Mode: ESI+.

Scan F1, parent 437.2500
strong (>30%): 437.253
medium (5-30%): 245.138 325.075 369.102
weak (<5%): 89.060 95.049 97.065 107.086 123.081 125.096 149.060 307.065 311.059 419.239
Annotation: Mass differences fit H2O to 419.239. Low-mass fragments fit 125.096 C8H13O+, 123.081 C8H11O+, 107.086 C8H11+, 97.065 C6H9O+, 89.060 C4H9O2+. Often a marker: 89.060 (polyethylene glycol unit); isomers are possible. RT = 2.7 min

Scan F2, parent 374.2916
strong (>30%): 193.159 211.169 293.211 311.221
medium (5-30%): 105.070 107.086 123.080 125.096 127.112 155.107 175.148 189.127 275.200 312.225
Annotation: Ion C20H40NO5+, likely [M+NH4]+ of C20H36O5; structure open. A better scan would help confirm this. RT = 2.7 min.
Peak assignments: 311.221 C18H31O4+ (C2H9NO lost); 293.211 C18H29O3+ (C2H11NO2 lost); 275.200 C18H27O2+ (C2H13NO3 lost); 211.169 C13H23O2+; 193.159 C13H21O+; 189.127 C13H17O+; 175.148 C13H19+; 155.107 C9H15O2+; 127.112 C8H15O+; 125.096 C8H13O+; 123.080 C8H11O+; 107.086 C8H11+; 105.070 C8H9+

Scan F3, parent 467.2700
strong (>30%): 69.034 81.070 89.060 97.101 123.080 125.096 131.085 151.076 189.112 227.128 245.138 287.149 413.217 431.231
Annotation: Low-mass fragments fit 131.085 C10H11+, 125.096 C8H13O+, 123.080 C8H11O+, 97.101 C7H13+, 89.060 C4H9O2+, 81.070 C6H9+, 69.034 C4H5O+. Often a marker: 89.060 (polyethylene glycol unit); isomers are possible. RT = 2.7 min

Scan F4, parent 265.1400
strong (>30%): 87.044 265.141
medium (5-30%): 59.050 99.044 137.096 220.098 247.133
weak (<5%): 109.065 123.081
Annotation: Low-mass fragments fit 137.096 C9H13O+, 99.044 C5H7O2+, 87.044 C4H7O2+, 59.050 C3H7O+. Tentative formulas, best first: C10H21N2O6+, score 0.36. RT = 2.7 min

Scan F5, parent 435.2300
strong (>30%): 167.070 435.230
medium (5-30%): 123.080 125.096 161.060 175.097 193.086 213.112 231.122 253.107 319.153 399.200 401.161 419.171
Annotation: Low-mass fragments fit 125.096 C8H13O+. RT = 2.7 min

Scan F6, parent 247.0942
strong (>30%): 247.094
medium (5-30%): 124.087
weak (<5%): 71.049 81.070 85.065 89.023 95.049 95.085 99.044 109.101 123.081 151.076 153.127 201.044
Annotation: Tentative composition C12H16NaO4+. RT = 2.7 min

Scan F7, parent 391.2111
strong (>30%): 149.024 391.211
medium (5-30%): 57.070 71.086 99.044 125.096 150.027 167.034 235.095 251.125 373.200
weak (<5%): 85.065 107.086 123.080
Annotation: Ion C20H32NaO6+, likely [M+Na]+ of C20H32O6; structure open. RT = 2.7 min.
Peak assignments: 391.211 precursor; 373.200 C20H30NaO5+ (H2O lost); 251.125 C12H20NaO4+; 235.095 C11H16NaO4+; 167.034 C8H7O4+; 149.024 C8H5O3+; 125.096 C8H13O+; 123.080 C8H11O+; 107.086 C8H11+; 99.044 C5H7O2+; 85.065 C5H9O+; 71.086 C5H11+; 57.070 C4H9+

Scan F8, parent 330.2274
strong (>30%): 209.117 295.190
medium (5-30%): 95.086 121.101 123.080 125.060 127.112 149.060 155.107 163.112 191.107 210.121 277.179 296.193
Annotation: Ion C17H32NO5+, likely [M+NH4]+ of C17H28O5; structure open. Much of the strong signal is not assigned to this ion. RT = 2.7 min

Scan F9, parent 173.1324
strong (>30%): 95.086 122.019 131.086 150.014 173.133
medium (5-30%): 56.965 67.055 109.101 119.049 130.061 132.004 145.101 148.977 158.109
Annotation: Tentative composition C13H17+. A better scan would help confirm this. RT = 2.8 min

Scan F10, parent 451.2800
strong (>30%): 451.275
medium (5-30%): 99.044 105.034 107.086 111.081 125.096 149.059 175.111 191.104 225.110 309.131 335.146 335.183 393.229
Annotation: Low-mass fragments fit 111.081 C7H11O+, 107.086 C8H11+. RT = 2.8 min

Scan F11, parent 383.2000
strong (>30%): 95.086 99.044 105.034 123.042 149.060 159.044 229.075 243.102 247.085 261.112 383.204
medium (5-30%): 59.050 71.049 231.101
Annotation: Low-mass fragments fit 99.044 C5H7O2+, 95.086 C7H11+, 71.049 C4H7O+, 59.050 C3H7O+. RT = 2.8 min

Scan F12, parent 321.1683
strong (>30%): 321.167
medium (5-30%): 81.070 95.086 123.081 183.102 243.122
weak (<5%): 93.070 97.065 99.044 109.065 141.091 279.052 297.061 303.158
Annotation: Mass differences fit H2O to 303.158, C6H6 to 243.122. Tentative formulas, best first: C18H25O5+, score 0.79. If right, neutral C18H24O5, [M+H]+. If C18H25O5+: peaks explained: 303.158 C18H23O4+, 243.122 C12H19O5+, 183.102 C10H15O3+, 141.091 C8H13O2+, 123.081 C8H11O+, 109.065 C7H9O+, 99.044 C5H7O2+, 97.065 C6H9O+, 95.086 C7H11+, 93.070 C7H9+, 81.070 C6H9+. RT = 2.8 min

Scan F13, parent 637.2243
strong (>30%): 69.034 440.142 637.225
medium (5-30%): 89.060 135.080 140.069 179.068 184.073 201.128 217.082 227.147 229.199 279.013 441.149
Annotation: Tentative composition C32H38NaO12+. A better scan would help confirm this. RT = 2.8 min.
Peak assignments: 637.225 precursor; 201.128 C14H17O+; 184.073 C9H12O4+•; 179.068 C8H12NaO3+; 135.080 C9H11O+; 89.060 C4H9O2+; 69.034 C4H5O+

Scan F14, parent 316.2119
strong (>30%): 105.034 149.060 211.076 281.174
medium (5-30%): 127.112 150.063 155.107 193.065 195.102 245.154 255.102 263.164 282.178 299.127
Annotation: Ion C16H30NO5+, likely [M+NH4]+ of C16H26O5; structure open. RT = 2.8 min.
Peak assignments: 281.174 C16H25O4+ (H2O + NH3 lost); 263.164 C16H23O3+ (2 H2O + NH3 lost); 245.154 C16H21O2+ (H9NO3 lost); 155.107 C9H15O2+; 149.060 C9H9O2+; 127.112 C8H15O+; 105.034 C7H5O+

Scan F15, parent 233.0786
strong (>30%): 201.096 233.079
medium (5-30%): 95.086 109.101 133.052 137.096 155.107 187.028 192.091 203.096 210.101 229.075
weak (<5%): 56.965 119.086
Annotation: Ion C11H14NaO4+, likely [M+Na]+ of C11H14O4; structure open. RT = 2.8 min

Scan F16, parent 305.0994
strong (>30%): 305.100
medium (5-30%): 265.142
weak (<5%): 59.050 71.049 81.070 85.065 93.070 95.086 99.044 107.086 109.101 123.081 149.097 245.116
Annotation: Ion C14H18NaO6+, likely [M+Na]+ of C14H18O6; structure open. RT = 2.8 min.
Possible structures for C14H18O6 [M+Na]+ (probability): diethyl 2,5-dioxobicyclo[2.2.2]octane-1,4-dicarboxylate, CCOC(=O)C12CCC(C(=O)OCC)(CC1=O)C(=O)C2, p=0.12; other, p=0.88
Peak assignments: 305.100 precursor; 149.097 C10H13O+; 123.081 C8H11O+; 109.101 C8H13+; 107.086 C8H11+; 99.044 C5H7O2+; 95.086 C7H11+; 93.070 C7H9+; 85.065 C5H9O+; 81.070 C6H9+; 71.049 C4H7O+; 59.050 C3H7O+

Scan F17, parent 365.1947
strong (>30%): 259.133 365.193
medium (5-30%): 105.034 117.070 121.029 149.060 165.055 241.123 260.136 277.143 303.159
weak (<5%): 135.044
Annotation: Tentative composition C20H29O6+. A better scan would help confirm this. RT = 2.8 min.
Peak assignments: 365.193 precursor; 303.159 C18H23O4+ (C2H6O2 lost); 277.143 C16H21O4+ (C4H8O2 lost); 259.133 C16H19O3+; 165.055 C9H9O3+; 149.060 C9H9O2+; 135.044 C8H7O2+; 121.029 C7H5O2+; 117.070 C9H9+; 105.034 C7H5O+

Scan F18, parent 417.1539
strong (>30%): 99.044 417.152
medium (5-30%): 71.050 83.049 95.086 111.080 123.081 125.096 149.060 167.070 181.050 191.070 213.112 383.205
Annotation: Tentative composition C22H25O8+. A better scan would help confirm this. RT = 2.8 min.
Possible structures (probability): COc1cc(C2OCC3C(c4cc(OC)c5c(c4)OCO5)OCC23)cc(OC)c1O as [M+H]+, p=0.06; COc1cc(C2OCC3C(c4cc(OC)c(O)c(OC)c4)OCC23)cc(C=O)c1O as [M+H]+, p=0.03; Ciwujiatone, COc1cc(C(=O)C2COC(c3cc(OC)c(O)c(OC)c3)C2CO)cc(OC)c1O as [M+H-H2O]+, p=0.03; 1-Acetoxypinoresinol, COc1cc(C2OCC3(OC(C)=O)C(c4ccc(O)c(OC)c4)OCC23)ccc1O as [M+H]+, p=0.03; other, p=0.85
Peak assignments: 417.152 precursor; 213.112 C11H17O4+; 191.070 C11H11O3+; 181.050 C9H9O4+; 167.070 C9H11O3+; 149.060 C9H9O2+; 125.096 C8H13O+; 123.081 C8H11O+; 111.080 C7H11O+; 99.044 C5H7O2+; 95.086 C7H11+; 83.049 C5H7O+; 71.050 C4H7O+

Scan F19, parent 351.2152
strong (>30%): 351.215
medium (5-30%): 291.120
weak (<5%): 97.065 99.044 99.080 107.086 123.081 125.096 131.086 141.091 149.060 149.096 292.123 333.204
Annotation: Mass differences fit H2O to 333.204. Low-mass fragments fit 149.096 C10H13O+, 141.091 C8H13O2+, 131.086 C10H11+, 125.096 C8H13O+, 123.081 C8H11O+, 107.086 C8H11+, 99.044 C5H7O2+, 97.065 C6H9O+. RT = 2.8 min

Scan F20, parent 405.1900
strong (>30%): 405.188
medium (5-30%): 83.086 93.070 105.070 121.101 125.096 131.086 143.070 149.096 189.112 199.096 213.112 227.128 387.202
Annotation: Tentative formulas, best first: C22H29O7+, score 0.66. If right, neutral C22H28O7, [M+H]+. If C22H29O7+: fragments: 227.128 C12H19O4+, 213.112 C11H17O4+, 199.096 C10H15O4+, 189.112 C9H17O4+, 149.096 C10H13O+, 143.070 C7H11O3+, 131.086 C10H11+, 125.096 C8H13O+, 121.101 C9H13+, 105.070 C8H9+, 93.070 C7H9+, 83.086 C6H11+. RT = 2.8 min

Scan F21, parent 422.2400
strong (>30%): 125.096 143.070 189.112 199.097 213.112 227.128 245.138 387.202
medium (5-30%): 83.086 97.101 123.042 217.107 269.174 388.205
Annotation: Tentative composition C19H36NO9+. RT = 2.8 min.
Peak assignments: 387.202 C19H31O8+ (H2O + NH3 lost); 269.174 C15H25O4+; 245.138 C12H21O5+; 227.128 C12H19O4+; 217.107 C10H17O5+; 213.112 C11H17O4+; 199.097 C10H15O4+; 189.112 C9H17O4+; 143.070 C7H11O3+; 125.096 C8H13O+; 97.101 C7H13+; 83.086 C6H11+

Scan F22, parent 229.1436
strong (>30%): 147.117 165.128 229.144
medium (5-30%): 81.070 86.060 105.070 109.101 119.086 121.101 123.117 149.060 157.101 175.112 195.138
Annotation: Likely the lipid FA 12:2;O2 (C12H20O4, [M+H]+). RT = 2.8 min.
Peak assignments: 229.144 precursor; 175.112 C12H15O+ (3 H2O lost); 165.128 C11H17O+ (CH2O2 + H2O lost); 157.101 C12H13+ (H8O4 lost); 149.060 C9H9O2+ (C3H12O2 lost); 147.117 C11H15+ (CH6O4 lost); 123.117 C9H15+; 121.101 C9H13+; 119.086 C9H11+; 109.101 C8H13+; 105.070 C8H9+; 81.070 C6H9+

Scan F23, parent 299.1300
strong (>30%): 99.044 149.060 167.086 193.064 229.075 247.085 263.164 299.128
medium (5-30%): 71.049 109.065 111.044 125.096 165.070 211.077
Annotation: Tentative composition C18H19O4+. RT = 2.8 min.
Peak assignments: 299.128 precursor; 193.064 C14H9O+; 167.086 C13H11+; 165.070 C13H9+; 149.060 C9H9O2+; 125.096 C8H13O+; 111.044 C6H7O2+; 109.065 C7H9O+; 99.044 C5H7O2+; 71.049 C4H7O+

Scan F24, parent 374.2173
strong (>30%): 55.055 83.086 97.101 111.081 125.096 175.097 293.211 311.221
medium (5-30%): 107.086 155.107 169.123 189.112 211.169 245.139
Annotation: Tentative composition C18H32NO7+. RT = 2.8 min.
Peak assignments: 245.139 C12H21O5+; 211.169 C13H23O2+; 189.112 C9H17O4+; 175.097 C8H15O4+; 169.123 C10H17O2+; 155.107 C9H15O2+; 125.096 C8H13O+; 111.081 C7H11O+; 107.086 C8H11+; 97.101 C7H13+; 83.086 C6H11+; 55.055 C4H7+

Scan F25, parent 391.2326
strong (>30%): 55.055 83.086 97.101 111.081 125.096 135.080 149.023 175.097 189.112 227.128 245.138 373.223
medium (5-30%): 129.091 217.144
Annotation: Tentative composition C19H35O8+. RT = 2.8 min.
Peak assignments: 373.223 C19H33O7+ (H2O lost); 245.138 C12H21O5+; 227.128 C12H19O4+; 217.144 C11H21O4+; 189.112 C9H17O4+; 175.097 C8H15O4+; 149.023 C8H5O3+; 135.080 C9H11O+; 129.091 C7H13O2+; 125.096 C8H13O+; 111.081 C7H11O+; 97.101 C7H13+; 83.086 C6H11+; 55.055 C4H7+

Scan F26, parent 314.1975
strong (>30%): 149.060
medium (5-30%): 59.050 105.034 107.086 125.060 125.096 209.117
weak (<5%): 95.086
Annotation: Tentative composition C16H28NO5+. Another ion of the same compound would help confirm this. RT = 2.8 min.
Peak assignments: 209.117 C12H17O3+; 149.060 C9H9O2+; 125.096 C8H13O+; 125.060 C7H9O2+; 107.086 C8H11+; 105.034 C7H5O+; 95.086 C7H11+; 59.050 C3H7O+

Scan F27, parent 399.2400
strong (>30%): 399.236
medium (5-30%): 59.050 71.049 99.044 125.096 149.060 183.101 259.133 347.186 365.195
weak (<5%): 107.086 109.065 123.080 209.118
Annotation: Tentative composition C21H35O7+. A better scan would help confirm this. RT = 2.8 min.
Peak assignments: 399.236 precursor; 365.195 C20H29O6+ (CH6O lost); 347.186 C20H27O5+ (CH8O2 lost); 209.118 C12H17O3+; 183.101 C10H15O3+; 149.060 C9H9O2+; 125.096 C8H13O+; 123.080 C8H11O+; 109.065 C7H9O+; 107.086 C8H11+; 99.044 C5H7O2+; 71.049 C4H7O+; 59.050 C3H7O+

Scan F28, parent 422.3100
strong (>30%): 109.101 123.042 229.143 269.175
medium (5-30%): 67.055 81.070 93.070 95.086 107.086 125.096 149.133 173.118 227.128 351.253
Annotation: Tentative composition C21H44NO7+. Another ion of the same compound would help confirm this. RT = 2.8 min.
Peak assignments: 351.253 C21H35O4+ (H9NO3 lost); 229.143 C12H21O4+; 227.128 C12H19O4+; 173.118 C9H17O3+; 149.133 C11H17+; 125.096 C8H13O+; 109.101 C8H13+; 107.086 C8H11+; 95.086 C7H11+; 93.070 C7H9+; 81.070 C6H9+; 67.055 C5H7+

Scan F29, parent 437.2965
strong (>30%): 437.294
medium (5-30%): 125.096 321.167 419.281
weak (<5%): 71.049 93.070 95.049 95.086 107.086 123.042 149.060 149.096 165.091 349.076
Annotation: Low-mass fragments fit 125.096 C8H13O+, 107.086 C8H11+, 95.086 C7H11+, 95.049 C6H7O+, 93.070 C7H9+, 71.049 C4H7O+. RT = 2.8 min

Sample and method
Sample origin: Homo sapiens
Acquired on: Q Exactive
This injection: material: oral cavity swab; method: C18 reverse phase, positive ESI, Q Exactive; extract: ethanol-water (9:1); time: day 0
Repository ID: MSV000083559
